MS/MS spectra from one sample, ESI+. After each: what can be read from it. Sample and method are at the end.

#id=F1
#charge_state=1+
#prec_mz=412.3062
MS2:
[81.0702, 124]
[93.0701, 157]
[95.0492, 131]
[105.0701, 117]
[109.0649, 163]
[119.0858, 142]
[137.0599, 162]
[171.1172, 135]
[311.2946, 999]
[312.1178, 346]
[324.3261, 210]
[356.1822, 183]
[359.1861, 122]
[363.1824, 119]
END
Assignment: Tentative composition C23H42NO5+. (p = 0.85). RT 520 s.
Assigned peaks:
81.0702: C6H9+
93.0701: C7H9+
95.0492: C6H7O+
105.0701: C8H9+
109.0649: C7H9O+
119.0858: C9H11+
137.0599: C8H9O2+
171.1172: C13H15+
311.2946: C20H39O2+ (C3H3NO3 lost)
324.3261: C21H42NO+ (C2O4 lost)
Structure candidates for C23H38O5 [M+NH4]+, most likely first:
23% Gemeprost, CCCCC(C)(C)C(O)C=CC1C(O)CC(=O)C1CCCCC=CC(=O)OC
77% none of these

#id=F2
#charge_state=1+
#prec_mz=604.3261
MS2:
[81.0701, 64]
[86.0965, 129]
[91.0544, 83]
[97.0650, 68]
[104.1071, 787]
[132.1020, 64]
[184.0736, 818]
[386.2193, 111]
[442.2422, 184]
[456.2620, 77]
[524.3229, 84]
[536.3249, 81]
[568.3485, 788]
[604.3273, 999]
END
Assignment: Fragments with one fitting formula: 132.1020 C6H14NO2+, 104.1071 C5H14NO+, 97.0650 C6H9O+, 91.0544 C7H7+, 86.0965 C5H12N+, 81.0701 C6H9+. No confident formula. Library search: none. RT 499 s.

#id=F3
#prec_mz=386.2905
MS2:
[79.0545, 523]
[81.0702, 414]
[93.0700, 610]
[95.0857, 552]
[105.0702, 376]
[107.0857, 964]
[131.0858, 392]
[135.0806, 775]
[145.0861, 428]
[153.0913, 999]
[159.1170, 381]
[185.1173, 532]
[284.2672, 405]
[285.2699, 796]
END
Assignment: Tentative composition C21H40NO5+. (p = 0.66). RT 610 s.
Assigned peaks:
79.0545: C6H7+
81.0702: C6H9+
93.0700: C7H9+
95.0857: C7H11+
105.0702: C8H9+
107.0857: C8H11+
131.0858: C10H11+
135.0806: C9H11O+
145.0861: C7H13O3+
153.0913: C9H13O2+
159.1170: C12H15+
185.1173: C10H17O3+
Structure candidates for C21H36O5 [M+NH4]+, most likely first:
14% Carboprost, CCCCCC(C)(O)C=CC1C(O)CC(O)C1CC=CCCCC(=O)O
4% Beta-Cortol, CC12CCC(O)CC1CCC1C2C(O)CC2(C)C1CCC2(O)C(O)CO
82% none of these

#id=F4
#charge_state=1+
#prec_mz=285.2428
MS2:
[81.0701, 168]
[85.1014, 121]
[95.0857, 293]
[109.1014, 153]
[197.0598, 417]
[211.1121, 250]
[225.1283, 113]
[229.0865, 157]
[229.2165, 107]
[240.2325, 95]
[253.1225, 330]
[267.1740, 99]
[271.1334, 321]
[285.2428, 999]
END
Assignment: Tentative composition C17H33O3+. RT 590 s.

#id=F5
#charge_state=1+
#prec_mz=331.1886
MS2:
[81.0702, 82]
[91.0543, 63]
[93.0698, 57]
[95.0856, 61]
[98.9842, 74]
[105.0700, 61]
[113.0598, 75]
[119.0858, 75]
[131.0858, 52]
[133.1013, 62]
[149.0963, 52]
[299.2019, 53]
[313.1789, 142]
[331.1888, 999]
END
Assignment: Precursor loses H2O to 313.1789. Fragments with one fitting formula: 149.0963 C10H13O+, 133.1013 C10H13+, 131.0858 C10H11+, 119.0858 C9H11+, 113.0598 C6H9O2+, 105.0700 C8H9+, 95.0856 C7H11+, 93.0698 C7H9+, 91.0543 C7H7+, 81.0702 C6H9+. No confident formula. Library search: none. RT 514 s.

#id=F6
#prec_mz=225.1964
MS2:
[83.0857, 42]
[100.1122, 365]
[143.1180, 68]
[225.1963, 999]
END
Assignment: [M+H]+ of C13H24N2O, probably Dicyclohexylurea, O=C(NC1CCCCC1)NC1CCCCC1. (p = 0.70). RT 505 s.
Assigned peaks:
83.0857: C6H11+ (C7H14N2O lost)
100.1122: C6H14N+ (C7H11NO lost)
143.1180: C7H15N2O+ (C6H10 lost)
225.1963: C13H25N2O+ (precursor)
Structure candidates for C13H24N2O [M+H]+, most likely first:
70% Dicyclohexylurea, O=C(NC1CCCCC1)NC1CCCCC1
30% none of these

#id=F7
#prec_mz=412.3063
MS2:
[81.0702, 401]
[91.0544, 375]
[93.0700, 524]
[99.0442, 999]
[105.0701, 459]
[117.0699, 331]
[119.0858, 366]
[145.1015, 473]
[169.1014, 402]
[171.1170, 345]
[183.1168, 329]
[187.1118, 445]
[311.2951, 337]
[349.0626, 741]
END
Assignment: Likely formula C23H38O5 ([M+NH4]+, ion C23H42NO5+). This scan alone may not settle the call. (p = 0.73). RT 604 s.
Assigned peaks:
81.0702: C6H9+
91.0544: C7H7+
93.0700: C7H9+
99.0442: C5H7O2+
105.0701: C8H9+
117.0699: C9H9+
119.0858: C9H11+
145.1015: C11H13+
169.1014: C13H13+
171.1170: C13H15+
183.1168: C14H15+
187.1118: C13H15O+
311.2951: C20H39O2+ (C3H3NO3 lost)

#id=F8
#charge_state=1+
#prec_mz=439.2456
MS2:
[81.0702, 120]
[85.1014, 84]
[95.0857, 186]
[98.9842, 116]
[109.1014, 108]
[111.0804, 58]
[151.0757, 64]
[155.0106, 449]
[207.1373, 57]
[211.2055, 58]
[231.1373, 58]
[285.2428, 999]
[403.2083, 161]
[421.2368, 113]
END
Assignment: Tentatively the lipid LPG 14:0 (C20H41O9P, [M+H-H2O]+). (p = 0.69). RT 601 s.
Assigned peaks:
81.0702: C6H9+
85.1014: C6H13+
95.0857: C7H11+
98.9842: H4O4P+
109.1014: C8H13+
111.0804: C7H11O+
151.0757: C9H11O2+
155.0106: C3H8O5P+
207.1373: C13H19O2+
211.2055: C14H27O+
231.1373: C15H19O2+
285.2428: C17H33O3+ (C3H7O5P lost)
421.2368: C20H38O7P+ (H2O lost)

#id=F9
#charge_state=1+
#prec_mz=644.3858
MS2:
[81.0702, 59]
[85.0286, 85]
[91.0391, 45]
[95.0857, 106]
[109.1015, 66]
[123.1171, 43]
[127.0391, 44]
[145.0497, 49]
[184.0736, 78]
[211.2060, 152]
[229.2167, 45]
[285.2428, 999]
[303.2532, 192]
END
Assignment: Tentative composition C29H58NO14+. RT 558 s.
Assigned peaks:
81.0702: C6H9+
85.0286: C4H5O2+
91.0391: C3H7O3+
95.0857: C7H11+
109.1015: C8H13+
123.1171: C9H15+
127.0391: C6H7O3+
145.0497: C6H9O4+
211.2060: C14H27O+
229.2167: C14H29O2+
285.2428: C17H33O3+
303.2532: C17H35O4+

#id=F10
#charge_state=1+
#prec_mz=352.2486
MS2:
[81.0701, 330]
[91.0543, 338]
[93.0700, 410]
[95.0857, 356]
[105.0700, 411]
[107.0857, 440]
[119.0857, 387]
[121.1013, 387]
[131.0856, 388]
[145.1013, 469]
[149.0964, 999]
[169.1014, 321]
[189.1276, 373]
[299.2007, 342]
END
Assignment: Tentatively the lipid FA 20:5;O2 (C20H30O4, [M+NH4]+). (p = 0.53). RT 562 s.
Assigned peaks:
81.0701: C6H9+
91.0543: C7H7+
93.0700: C7H9+
95.0857: C7H11+
105.0700: C8H9+
107.0857: C8H11+
119.0857: C9H11+
121.1013: C9H13+
131.0856: C10H11+
145.1013: C11H13+
149.0964: C10H13O+
169.1014: C13H13+ (C7H21NO4 lost)
189.1276: C13H17O+ (C7H17NO3 lost)
299.2007: C20H27O2+ (2 H2O + NH3 lost)

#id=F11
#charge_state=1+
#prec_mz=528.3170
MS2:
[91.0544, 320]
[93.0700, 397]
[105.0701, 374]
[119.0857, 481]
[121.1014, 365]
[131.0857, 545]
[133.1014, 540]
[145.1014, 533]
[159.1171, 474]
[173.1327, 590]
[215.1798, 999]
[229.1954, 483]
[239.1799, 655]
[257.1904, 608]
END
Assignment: Tentative composition C27H46NO9+. (p = 0.60). RT 577 s.
Assigned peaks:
91.0544: C7H7+
93.0700: C7H9+
105.0701: C8H9+
119.0857: C9H11+
121.1014: C9H13+
131.0857: C10H11+
133.1014: C10H13+
145.1014: C11H13+
159.1171: C12H15+
173.1327: C13H17+
215.1798: C16H23+
229.1954: C17H25+
239.1799: C18H23+
257.1904: C18H25O+

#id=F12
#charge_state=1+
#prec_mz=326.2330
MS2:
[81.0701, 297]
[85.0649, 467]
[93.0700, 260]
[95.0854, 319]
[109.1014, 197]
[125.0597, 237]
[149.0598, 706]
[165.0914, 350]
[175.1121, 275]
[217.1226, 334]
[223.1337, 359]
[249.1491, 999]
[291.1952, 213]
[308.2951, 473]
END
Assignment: Tentative composition C18H32NO4+. (p = 0.81). RT 585 s.
Assigned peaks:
81.0701: C6H9+
85.0649: C5H9O+
93.0700: C7H9+
95.0854: C7H11+
109.1014: C8H13+
125.0597: C7H9O2+
149.0598: C9H9O2+ (C9H23NO2 lost)
165.0914: C10H13O2+ (C8H19NO2 lost)
175.1121: C12H15O+ (C6H17NO3 lost)
223.1337: C13H19O3+ (C5H13NO lost)
249.1491: C15H21O3+ (C3H11NO lost)
291.1952: C18H27O3+ (H2O + NH3 lost)

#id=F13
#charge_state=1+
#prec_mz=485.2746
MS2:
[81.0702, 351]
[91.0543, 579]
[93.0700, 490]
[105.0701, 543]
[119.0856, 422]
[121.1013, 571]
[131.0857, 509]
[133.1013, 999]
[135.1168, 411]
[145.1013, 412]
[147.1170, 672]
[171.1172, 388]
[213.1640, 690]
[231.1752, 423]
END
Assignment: Tentatively the lipid MGMG 16:4 (C25H40O9, [M+H]+). (p = 0.60). RT 540 s.
Assigned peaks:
81.0702: C6H9+
91.0543: C7H7+
93.0700: C7H9+
105.0701: C8H9+
119.0856: C9H11+
121.1013: C9H13+
131.0857: C10H11+
133.1013: C10H13+
135.1168: C10H15+
145.1013: C11H13+
147.1170: C11H15+
171.1172: C13H15+
213.1640: C16H21+
231.1752: C16H23O+

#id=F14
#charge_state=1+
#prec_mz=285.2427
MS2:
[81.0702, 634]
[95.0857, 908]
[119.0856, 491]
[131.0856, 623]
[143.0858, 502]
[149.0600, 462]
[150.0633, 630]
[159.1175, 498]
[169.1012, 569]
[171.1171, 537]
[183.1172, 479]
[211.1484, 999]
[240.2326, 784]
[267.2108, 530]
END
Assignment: The ion is C17H33O3+. This scan alone may not settle the call. RT 596 s.

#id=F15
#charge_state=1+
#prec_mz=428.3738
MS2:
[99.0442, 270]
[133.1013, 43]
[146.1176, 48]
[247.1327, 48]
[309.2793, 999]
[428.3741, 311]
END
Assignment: Likely formula C25H50NO4 ([M]+, ion C25H50NO4+). (p = 0.83). RT 618 s.
Assigned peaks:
99.0442: C5H7O2+
133.1013: C10H13+
146.1176: C7H16NO2+
309.2793: C20H37O2+ (C5H13NO2 lost)
428.3741: C25H50NO4+ (precursor)

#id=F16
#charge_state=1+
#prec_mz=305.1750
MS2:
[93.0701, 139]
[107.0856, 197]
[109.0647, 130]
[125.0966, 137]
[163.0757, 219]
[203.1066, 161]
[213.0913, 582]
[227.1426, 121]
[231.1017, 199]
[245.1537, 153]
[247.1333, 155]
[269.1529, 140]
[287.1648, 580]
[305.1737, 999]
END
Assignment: The ion is C18H25O4+. (p = 1.00). RT 498 s.
Assigned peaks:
93.0701: C7H9+
107.0856: C8H11+ (C10H14O4 lost)
109.0647: C7H9O+ (C11H16O3 lost)
125.0966: C8H13O+ (C10H12O3 lost)
163.0757: C10H11O2+ (C8H14O2 lost)
203.1066: C13H15O2+ (C5H10O2 lost)
227.1426: C16H19O+ (C2H6O3 lost)
231.1017: C14H15O3+ (C4H10O lost)
245.1537: C16H21O2+ (C2H4O2 lost)
247.1333: C15H19O3+ (C3H6O lost)
287.1648: C18H23O3+ (H2O lost)
305.1737: C18H25O4+ (precursor)

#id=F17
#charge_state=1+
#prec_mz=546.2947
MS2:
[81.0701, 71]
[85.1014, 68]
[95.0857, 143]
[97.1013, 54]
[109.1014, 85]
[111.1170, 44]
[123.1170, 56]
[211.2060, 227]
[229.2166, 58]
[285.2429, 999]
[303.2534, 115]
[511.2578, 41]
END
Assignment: Tentatively the lipid SQMG 14:0 (C23H44O11S, [M+NH4]+). (p = 0.67). RT 594 s.
Assigned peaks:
81.0701: C6H9+
85.1014: C6H13+
95.0857: C7H11+
97.1013: C7H13+
109.1014: C8H13+
111.1170: C8H15+
123.1170: C9H15+
211.2060: C14H27O+
229.2166: C14H29O2+
285.2429: C17H33O3+
303.2534: C17H35O4+
511.2578: C23H43O10S+ (H2O + NH3 lost)

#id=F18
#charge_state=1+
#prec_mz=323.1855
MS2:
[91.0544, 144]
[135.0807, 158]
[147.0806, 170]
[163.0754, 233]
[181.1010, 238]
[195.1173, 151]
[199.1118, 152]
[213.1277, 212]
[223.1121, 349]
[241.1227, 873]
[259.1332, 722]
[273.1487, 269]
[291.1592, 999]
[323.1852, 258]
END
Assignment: Likely formula C18H26O5 ([M+H]+, ion C18H27O5+). (p = 0.86). RT 530 s.
Assigned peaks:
91.0544: C7H7+
135.0807: C9H11O+ (C9H16O4 lost)
147.0806: C10H11O+ (C8H16O4 lost)
163.0754: C10H11O2+ (C8H16O3 lost)
195.1173: C15H15+ (C3H12O5 lost)
213.1277: C15H17O+ (C3H10O4 lost)
223.1121: C16H15O+ (C2H12O4 lost)
241.1227: C16H17O2+ (C2H10O3 lost)
259.1332: C16H19O3+ (C2H8O2 lost)
273.1487: C17H21O3+ (CH6O2 lost)
291.1592: C17H23O4+ (CH4O lost)
323.1852: C18H27O5+ (precursor)

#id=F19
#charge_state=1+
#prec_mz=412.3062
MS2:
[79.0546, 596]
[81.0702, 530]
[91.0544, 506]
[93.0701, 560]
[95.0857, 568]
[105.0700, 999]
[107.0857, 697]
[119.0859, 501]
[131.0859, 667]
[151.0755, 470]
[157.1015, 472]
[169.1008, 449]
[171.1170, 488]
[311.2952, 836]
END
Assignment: Likely formula C23H38O5 ([M+NH4]+, ion C23H42NO5+). (p = 0.76). RT 598 s.
Assigned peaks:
79.0546: C6H7+
81.0702: C6H9+
91.0544: C7H7+
93.0701: C7H9+
95.0857: C7H11+
105.0700: C8H9+
107.0857: C8H11+
119.0859: C9H11+
131.0859: C10H11+
151.0755: C9H11O2+
157.1015: C12H13+
169.1008: C13H13+
171.1170: C13H15+
311.2952: C20H39O2+ (C3H3NO3 lost)

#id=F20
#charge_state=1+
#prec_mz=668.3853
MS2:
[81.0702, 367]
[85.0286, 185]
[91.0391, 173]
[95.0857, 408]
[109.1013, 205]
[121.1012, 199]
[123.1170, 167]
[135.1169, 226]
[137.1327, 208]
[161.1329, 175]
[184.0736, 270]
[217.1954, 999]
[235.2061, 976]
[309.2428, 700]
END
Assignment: Tentative composition C31H58NO14+. RT 546 s.
Assigned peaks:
81.0702: C6H9+
85.0286: C4H5O2+
91.0391: C3H7O3+
95.0857: C7H11+
109.1013: C8H13+
121.1012: C9H13+
123.1170: C9H15+
135.1169: C10H15+
137.1327: C10H17+
161.1329: C12H17+
184.0736: C9H12O4+•
217.1954: C16H25+
235.2061: C16H27O+
309.2428: C19H33O3+

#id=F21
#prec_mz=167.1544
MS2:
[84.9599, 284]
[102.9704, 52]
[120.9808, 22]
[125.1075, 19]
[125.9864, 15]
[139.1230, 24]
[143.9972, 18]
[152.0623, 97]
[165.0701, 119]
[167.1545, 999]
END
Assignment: Tentative composition C10H19N2+. The call may need more than this one scan. RT 535 s.

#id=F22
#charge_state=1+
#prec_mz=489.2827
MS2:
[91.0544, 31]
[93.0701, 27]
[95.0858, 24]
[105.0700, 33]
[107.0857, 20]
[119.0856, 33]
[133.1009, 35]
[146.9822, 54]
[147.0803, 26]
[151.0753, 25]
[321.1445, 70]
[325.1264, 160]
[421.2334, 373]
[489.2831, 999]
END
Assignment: Tentative composition C26H42NaO7+. RT 619 s.

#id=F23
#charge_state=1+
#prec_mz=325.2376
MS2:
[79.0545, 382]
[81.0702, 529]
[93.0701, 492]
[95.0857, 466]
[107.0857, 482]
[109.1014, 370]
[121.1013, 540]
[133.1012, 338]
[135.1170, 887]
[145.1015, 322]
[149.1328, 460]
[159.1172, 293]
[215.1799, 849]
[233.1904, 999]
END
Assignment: Likely the lipid MG 16:3 (C19H32O4, [M+H]+). (p = 0.87). RT 569 s.
Assigned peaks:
79.0545: C6H7+
81.0702: C6H9+
93.0701: C7H9+
95.0857: C7H11+
107.0857: C8H11+
109.1014: C8H13+
121.1013: C9H13+
133.1012: C10H13+ (C9H20O4 lost)
135.1170: C10H15+ (C9H18O4 lost)
145.1015: C11H13+ (C8H20O4 lost)
149.1328: C11H17+ (C8H16O4 lost)
159.1172: C12H15+ (C7H18O4 lost)
215.1799: C16H23+ (C3H10O4 lost)
233.1904: C16H25O+ (C3H8O3 lost)

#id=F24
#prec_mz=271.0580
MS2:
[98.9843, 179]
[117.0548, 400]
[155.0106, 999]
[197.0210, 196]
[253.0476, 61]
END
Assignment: Ranked ion formulas (unconfirmed): C8H16O8P+ (score 0.79, explains 66%); C13H12NaO5+ (score 0.17, explains 66%). The first would be C8H15O8P as [M+H]+. Assuming C8H16O8P+: fragments: 253.0476 C8H14O7P+, 197.0210 C5H10O6P+, 155.0106 C3H8O5P+, 117.0548 C5H9O3+, 98.9843 H4O4P+. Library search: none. RT 614 s.

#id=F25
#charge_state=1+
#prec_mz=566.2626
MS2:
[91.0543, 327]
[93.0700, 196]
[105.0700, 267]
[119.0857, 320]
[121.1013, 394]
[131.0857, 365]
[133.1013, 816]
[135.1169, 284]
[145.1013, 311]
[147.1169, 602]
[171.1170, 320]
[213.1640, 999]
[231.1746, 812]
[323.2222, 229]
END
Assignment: Tentatively the lipid SQMG 16:4 (C25H40O11S, [M+NH4]+). (p = 0.56). RT 539 s.
Assigned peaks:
91.0543: C7H7+
93.0700: C7H9+
105.0700: C8H9+
119.0857: C9H11+
121.1013: C9H13+
131.0857: C10H11+
133.1013: C10H13+
135.1169: C10H15+
145.1013: C11H13+
147.1169: C11H15+
171.1170: C13H15+
213.1640: C16H21+
231.1746: C16H23O+
323.2222: C19H31O4+

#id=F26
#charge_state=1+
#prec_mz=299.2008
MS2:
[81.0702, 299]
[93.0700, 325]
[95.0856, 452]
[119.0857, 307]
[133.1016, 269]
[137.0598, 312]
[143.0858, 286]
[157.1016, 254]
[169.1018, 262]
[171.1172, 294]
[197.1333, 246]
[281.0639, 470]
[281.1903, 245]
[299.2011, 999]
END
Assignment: The ion is C20H27O2+. (p = 1.00). RT 562 s.
Assigned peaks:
81.0702: C6H9+
93.0700: C7H9+
95.0856: C7H11+
119.0857: C9H11+ (C11H16O2 lost)
133.1016: C10H13+ (C10H14O2 lost)
137.0598: C8H9O2+ (C12H18 lost)
143.0858: C11H11+ (C9H16O2 lost)
157.1016: C12H13+ (C8H14O2 lost)
169.1018: C13H13+ (C7H14O2 lost)
171.1172: C13H15+ (C7H12O2 lost)
197.1333: C15H17+ (C5H10O2 lost)
281.1903: C20H25O+ (H2O lost)
299.2011: C20H27O2+ (precursor)

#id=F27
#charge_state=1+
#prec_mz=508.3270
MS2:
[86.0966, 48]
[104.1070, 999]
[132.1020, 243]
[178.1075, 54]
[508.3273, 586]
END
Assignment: [M+H]+ of C28H45NO7; probably CCC=CCC=CCC=CCC=CCC=CCC(=O)OCC(O)COC(OCC[N+](C)(C)C)C(=O)[O-] or a near isomer. (p = 0.71). RT 544 s.
Assigned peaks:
86.0966: C5H12N+
104.1070: C5H14NO+
132.1020: C6H14NO2+
178.1075: C7H16NO4+
508.3273: C28H46NO7+ (precursor)
Structure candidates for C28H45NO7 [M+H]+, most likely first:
71% CCC=CCC=CCC=CCC=CCC=CCC(=O)OCC(O)COC(OCC[N+](C)(C)C)C(=O)[O-]
29% none of these

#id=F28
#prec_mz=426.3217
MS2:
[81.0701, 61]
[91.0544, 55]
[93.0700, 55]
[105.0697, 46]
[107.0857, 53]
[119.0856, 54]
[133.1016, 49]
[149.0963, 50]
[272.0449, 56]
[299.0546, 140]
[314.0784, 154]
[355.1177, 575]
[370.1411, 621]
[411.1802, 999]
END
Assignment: Likely formula C24H40O5 ([M+NH4]+, ion C24H44NO5+). RT 580 s.

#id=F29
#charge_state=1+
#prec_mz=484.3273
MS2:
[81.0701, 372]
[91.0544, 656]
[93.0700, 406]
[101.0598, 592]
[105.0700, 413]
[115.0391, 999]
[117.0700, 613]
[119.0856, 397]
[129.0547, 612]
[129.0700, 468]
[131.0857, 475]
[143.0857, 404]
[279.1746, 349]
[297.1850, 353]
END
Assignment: Tentative composition C26H46NO7+. (p = 0.51). RT 617 s.
Assigned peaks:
81.0701: C6H9+
91.0544: C7H7+
93.0700: C7H9+
101.0598: C5H9O2+
105.0700: C8H9+
115.0391: C5H7O3+
117.0700: C9H9+
119.0856: C9H11+
129.0547: C6H9O3+
129.0700: C10H9+
131.0857: C10H11+
143.0857: C11H11+

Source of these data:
Source given for the study: Ocean Environmental Samples
MS platform: Q Exactive
Sample metadata: method: Q Exactive
Title: 220420 EcoHABMBARI0421 EnvMetabOrbi
